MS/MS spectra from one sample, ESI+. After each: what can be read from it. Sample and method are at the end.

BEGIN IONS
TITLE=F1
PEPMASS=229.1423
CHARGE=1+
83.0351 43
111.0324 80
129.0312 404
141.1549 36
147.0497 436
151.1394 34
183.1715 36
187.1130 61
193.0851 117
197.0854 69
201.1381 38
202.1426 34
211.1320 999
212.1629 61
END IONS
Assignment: Tentative composition C12H21O4+. A better scan would help confirm this. Confidence 0.68. tR 10.5 min.
Assigned peaks: 211.1320 = C12H19O3+ (H2O lost)

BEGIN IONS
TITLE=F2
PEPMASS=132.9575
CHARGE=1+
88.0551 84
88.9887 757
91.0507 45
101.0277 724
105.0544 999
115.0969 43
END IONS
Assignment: Reads as inorganic or metal-containing ion. A better scan would help confirm this. Confidence 0.71. tR 10.5 min.

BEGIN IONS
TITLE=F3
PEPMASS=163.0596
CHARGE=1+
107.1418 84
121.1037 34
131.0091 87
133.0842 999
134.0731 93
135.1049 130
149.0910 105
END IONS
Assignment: Tentative composition C6H11O5+. A better scan would help confirm this. Much of the strong signal is not assigned to this ion. tR 10.5 min.

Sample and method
Instrument: LTQ Orbitrap Velos (Thermo Scientific)
Preparation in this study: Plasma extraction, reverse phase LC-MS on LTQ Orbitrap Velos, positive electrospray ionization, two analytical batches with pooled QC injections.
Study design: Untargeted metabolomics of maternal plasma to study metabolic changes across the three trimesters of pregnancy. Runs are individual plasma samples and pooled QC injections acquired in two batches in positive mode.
Run details: run type: pooled QC
Dataset: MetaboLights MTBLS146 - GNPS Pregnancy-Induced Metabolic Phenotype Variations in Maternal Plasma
